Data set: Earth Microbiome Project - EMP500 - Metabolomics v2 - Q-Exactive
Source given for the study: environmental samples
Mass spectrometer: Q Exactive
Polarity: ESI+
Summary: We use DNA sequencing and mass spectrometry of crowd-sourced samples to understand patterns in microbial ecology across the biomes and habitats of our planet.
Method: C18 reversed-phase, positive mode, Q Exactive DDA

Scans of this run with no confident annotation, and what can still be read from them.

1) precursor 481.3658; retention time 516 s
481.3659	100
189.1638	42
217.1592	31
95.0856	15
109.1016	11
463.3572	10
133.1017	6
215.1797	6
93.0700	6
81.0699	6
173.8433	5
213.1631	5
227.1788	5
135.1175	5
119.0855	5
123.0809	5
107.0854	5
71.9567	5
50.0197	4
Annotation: Tentative formulas, best first: C30H50NaO3+ (score 0.30, explains 68%). By mass alone: 119.0855 C9H11+, 109.1016 C8H13+, 107.0854 C8H11+, 95.0856 C7H11+, 93.0700 C7H9+, 81.0699 C6H9+.

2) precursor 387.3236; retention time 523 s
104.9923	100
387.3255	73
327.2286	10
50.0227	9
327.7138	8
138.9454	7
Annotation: The ion is C24H44NaO2+. This ion alone may not settle the call.

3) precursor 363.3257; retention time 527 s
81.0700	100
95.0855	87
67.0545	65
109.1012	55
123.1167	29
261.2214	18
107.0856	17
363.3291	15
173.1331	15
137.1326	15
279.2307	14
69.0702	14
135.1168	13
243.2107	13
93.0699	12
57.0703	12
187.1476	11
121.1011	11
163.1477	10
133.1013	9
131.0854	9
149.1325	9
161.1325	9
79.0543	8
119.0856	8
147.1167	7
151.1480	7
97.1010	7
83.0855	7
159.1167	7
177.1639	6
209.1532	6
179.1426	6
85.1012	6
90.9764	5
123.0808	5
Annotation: Tentatively the lipid FA 24:2;O (C24H44O3, [M+H-H2O]+). (p = 0.84).
Peaks: 363.3291 precursor | 261.2214 C18H29O+ | 209.1532 C13H21O2+ | 187.1476 C14H19+ | 179.1426 C12H19O+ | 177.1639 C13H21+ | 173.1331 C13H17+ | 163.1477 C12H19+ | 161.1325 C12H17+ | 159.1167 C12H15+ | 151.1480 C11H19+ | 149.1325 C11H17+ | 147.1167 C11H15+ | 137.1326 C10H17+ | 135.1168 C10H15+ | 133.1013 C10H13+ | 131.0854 C10H11+ | 123.1167 C9H15+ | 123.0808 C8H11O+ | 119.0856 C9H11+ | 109.1012 C8H13+ | 107.0856 C8H11+ | 97.1010 C7H13+ | 95.0855 C7H11+ | 93.0699 C7H9+ | 85.1012 C6H13+ | 83.0855 C6H11+ | 81.0700 C6H9+ | 79.0543 C6H7+ | 69.0702 C5H9+ | 67.0545 C5H7+ | 57.0703 C4H9+

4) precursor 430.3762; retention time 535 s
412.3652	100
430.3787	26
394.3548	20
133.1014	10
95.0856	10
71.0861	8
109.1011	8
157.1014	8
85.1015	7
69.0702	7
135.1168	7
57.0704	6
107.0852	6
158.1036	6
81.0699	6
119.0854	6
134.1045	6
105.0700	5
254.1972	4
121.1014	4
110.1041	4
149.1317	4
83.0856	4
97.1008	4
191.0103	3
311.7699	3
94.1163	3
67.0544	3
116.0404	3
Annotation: Tentative composition C29H49O2+. What was isolated is the M+1 isotope of that ion.

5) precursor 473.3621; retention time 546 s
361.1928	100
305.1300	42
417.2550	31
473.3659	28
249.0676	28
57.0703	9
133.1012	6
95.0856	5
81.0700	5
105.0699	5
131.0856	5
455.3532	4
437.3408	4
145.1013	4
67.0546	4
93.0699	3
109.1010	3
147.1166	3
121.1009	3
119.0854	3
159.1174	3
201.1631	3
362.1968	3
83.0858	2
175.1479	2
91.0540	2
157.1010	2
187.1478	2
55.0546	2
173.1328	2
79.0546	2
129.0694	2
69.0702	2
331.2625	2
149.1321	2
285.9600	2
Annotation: By mass alone: 133.1012 C10H13+, 95.0856 C7H11+, 81.0700 C6H9+, 57.0703 C4H9+.

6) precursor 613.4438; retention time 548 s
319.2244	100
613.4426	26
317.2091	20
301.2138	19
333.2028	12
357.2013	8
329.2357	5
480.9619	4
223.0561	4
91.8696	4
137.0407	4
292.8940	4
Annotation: Tentative composition C36H62NaO6+. This scan alone may not settle the call. (p = 0.73).
Peaks: 613.4426 precursor | 333.2028 C18H30NaO4+ | 319.2244 C18H32NaO3+ | 317.2091 C18H30NaO3+ | 301.2138 C18H30NaO2+

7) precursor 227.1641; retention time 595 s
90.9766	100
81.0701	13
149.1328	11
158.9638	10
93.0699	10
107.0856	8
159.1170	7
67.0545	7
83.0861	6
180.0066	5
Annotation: The ion is C13H23O3+. Some main peaks are unassigned, so the spectrum may be mixed.

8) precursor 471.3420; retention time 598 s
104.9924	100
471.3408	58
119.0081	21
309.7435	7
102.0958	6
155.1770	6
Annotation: Tentative formulas, best first: C27H52O2PS+ (score 0.13, explains 66%).

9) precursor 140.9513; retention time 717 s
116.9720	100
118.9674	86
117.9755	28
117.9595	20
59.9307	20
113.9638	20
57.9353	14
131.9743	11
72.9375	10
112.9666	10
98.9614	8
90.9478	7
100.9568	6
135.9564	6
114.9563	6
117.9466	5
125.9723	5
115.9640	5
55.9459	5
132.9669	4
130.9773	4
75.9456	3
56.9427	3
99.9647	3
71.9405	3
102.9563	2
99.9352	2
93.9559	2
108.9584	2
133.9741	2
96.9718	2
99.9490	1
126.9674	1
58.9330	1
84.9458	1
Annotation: Reads as inorganic or metal-containing ion. (p = 0.80)
